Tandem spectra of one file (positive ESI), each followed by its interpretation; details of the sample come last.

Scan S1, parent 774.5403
125.0994 5
133.0985 5
134.1301 5
145.1139 5
155.0452 5
177.1270 6 C12H17O+
184.0742 100
185.0768 9
189.1622 8
220.1359 6
242.1967 5
261.1862 5 C17H25O2+
293.2082 5
314.2872 5
367.2813 7
385.2739 37 C25H37O3+
386.2747 7
387.2847 7
390.2755 5 C20H41NO4P+
391.2986 5
418.2677 5
519.8107 5
573.4859 5 C37H65O4+
595.4742 11 C39H63O4+
596.4686 5
613.4857 8
613.5862 6
629.5438 6
631.4940 10
632.5036 17
633.5073 7
636.5579 6
637.5083 6
738.4664 6
772.4891 7
772.5426 7
-> Ion formula probably C45H77NO7P+. RT = 9.4 min

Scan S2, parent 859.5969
91.0533 4
93.0155 4
117.0021 4
125.0019 4
133.0847 4
134.8979 5
146.9824 4
181.0279 4
184.0743 100
184.0981 17
185.0729 11
233.1705 5
257.1509 4
316.2107 5 C16H30NO5+
341.3138 4
369.2326 7
412.0367 5
550.3626 4
597.4759 4
599.5165 6
650.5117 5
673.5098 7 C40H70N2O4P+
675.5369 5
714.4759 4
728.5659 4
795.8990 4
796.4958 9
797.5125 6
801.4723 4
805.5515 4 C45H78N2O8P+
840.5699 4
855.5828 6
856.5750 7
857.5551 9
857.5912 11
859.6019 16 C49H84N2O8P+ (precursor)
-> Ion formula probably C49H84N2O8P+. RT = 10.0 min

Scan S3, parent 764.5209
48.9573 11
77.0025 15
117.0711 14
124.1190 10
131.0860 10 C10H11+
144.1479 14
146.9778 12
169.1023 10
171.0700 10
177.1180 9
184.0747 100
185.0816 10 C9H13O4+
186.0799 21
186.1237 21
187.1366 10 C13H17N+•
209.1204 9
221.1757 10 C11H25O4+
282.0481 11
297.9430 10
314.2665 11
345.1846 11
446.7712 10
491.1931 10
604.5801 13
612.4257 12
612.7898 10
621.4562 10
623.5040 30 C41H67O4+
624.5055 30
625.5169 36 C41H69O4+
641.5006 13
642.5126 12
721.5071 10
759.4440 9
760.5992 20
761.5951 12
-> Ion formula probably C43H75NO8P+. RT = 11.9 min

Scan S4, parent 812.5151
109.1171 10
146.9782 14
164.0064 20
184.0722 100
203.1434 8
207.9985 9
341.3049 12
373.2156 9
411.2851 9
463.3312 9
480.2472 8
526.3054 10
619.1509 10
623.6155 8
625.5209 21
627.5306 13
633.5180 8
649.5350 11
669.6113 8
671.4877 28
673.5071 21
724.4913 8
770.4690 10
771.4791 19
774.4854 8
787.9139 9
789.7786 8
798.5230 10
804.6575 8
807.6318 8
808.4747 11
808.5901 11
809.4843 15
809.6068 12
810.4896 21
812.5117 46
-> Mass differences fit C3H6 to 770.4690. No formula scored well. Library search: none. RT = 13.1 min

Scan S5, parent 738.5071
99.0499 17
115.0776 12
117.0913 11 C6H13O2+
120.9675 17 C2H2O4P+
137.1378 10
138.1383 10
145.9989 10
184.0748 100
184.1146 14
185.0771 24
193.0788 11
210.0158 12 C5H9NO6P+
211.0953 10 C11H15O4+
215.1223 11
239.0892 16
239.2386 10
261.1839 11 C17H25O2+
365.2836 11
432.9647 11
433.3246 13
457.9546 13
521.1776 11
597.4883 36 C39H65O4+
601.5178 54 C39H69O4+
602.5256 15
695.4665 14 C39H68O8P+
696.4767 12 C39H69O8P+•
718.9052 11
734.5594 13
735.4585 16
735.5175 17
735.5695 17
736.4070 12
736.4628 14
736.5121 22
738.5023 29 C41H73NO8P+ (precursor)
-> Ion formula probably C41H73NO8P+. RT = 11.2 min

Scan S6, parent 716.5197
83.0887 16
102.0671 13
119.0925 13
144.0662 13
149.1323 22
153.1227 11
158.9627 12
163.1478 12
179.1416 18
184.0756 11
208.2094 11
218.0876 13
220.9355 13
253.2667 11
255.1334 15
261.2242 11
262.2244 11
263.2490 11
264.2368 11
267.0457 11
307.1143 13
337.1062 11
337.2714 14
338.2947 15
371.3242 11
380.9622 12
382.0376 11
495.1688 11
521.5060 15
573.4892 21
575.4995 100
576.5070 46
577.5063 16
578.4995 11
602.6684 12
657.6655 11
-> Ion formula probably C39H75NO8P+. The call may need more than this one scan. RT = 13.3 min

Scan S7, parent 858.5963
78.8713 6
98.9844 5 H4O4P+
101.0299 6
120.9680 5 C2H2O4P+
138.0585 5
184.0741 100
185.0769 8
197.0903 5
201.1659 6
207.9992 6
275.1337 5
305.9772 5
350.2515 6
387.1926 7 C19H32O6P+
438.2825 6
461.3801 5 C33H49O+
468.2714 5
505.3517 5
514.1346 5
515.2620 5
662.4376 6
671.5118 8
673.5104 5
760.5124 6
783.7328 5
788.5483 6
796.4996 5
798.5500 7
798.5880 6
799.5752 5
821.5411 5
838.5666 7
854.5676 9
856.4799 7
856.5628 20
858.5970 14 C50H85NO8P+ (precursor)
-> Likely formula C50H84NO8P ([M+H]+, ion C50H85NO8P+). RT = 10.1 min

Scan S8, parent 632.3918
48.9962 10
85.1020 14 C6H13+
95.0878 11
96.0926 11
105.0697 11 C8H9+
123.0808 12 C8H11O+
151.0757 21 C9H11O2+
153.0370 11
164.9302 12
169.0943 15
175.1444 12
179.1419 10 C12H19O+
184.0721 47
205.1094 12 C12H15NO2+•
225.1109 11 C12H17O4+
267.2704 18
295.1117 11 C22H15O+
309.2505 15
310.1916 12
310.3141 16
315.0735 12
322.2412 11
327.1340 11 C16H24O5P+
332.2206 19 C20H30NO3+
339.8387 10
341.3009 15
343.2257 10
349.2336 13
352.0241 12
375.2716 11
395.3140 11 C24H43O4+
463.3341 10 C28H48O3P+
478.3600 12
491.3724 100 C30H51O5+
492.3684 21 C29H50NO5+
587.3861 11
-> Ion formula probably C32H59NO9P+. RT = 8.3 min

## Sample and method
Organism or sample type: Mus musculus
Acquired on: maXis
Study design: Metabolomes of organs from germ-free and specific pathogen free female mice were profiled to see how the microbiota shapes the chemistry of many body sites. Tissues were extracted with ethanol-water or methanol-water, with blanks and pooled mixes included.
Run details: genotype: specific pathogen free; sex: female; health: healthy; method: extraction ethanol-water (9:1); C18 positive ESI; extract: ethanol-water (9:1)
Project: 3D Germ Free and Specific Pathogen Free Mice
Tags: mouse
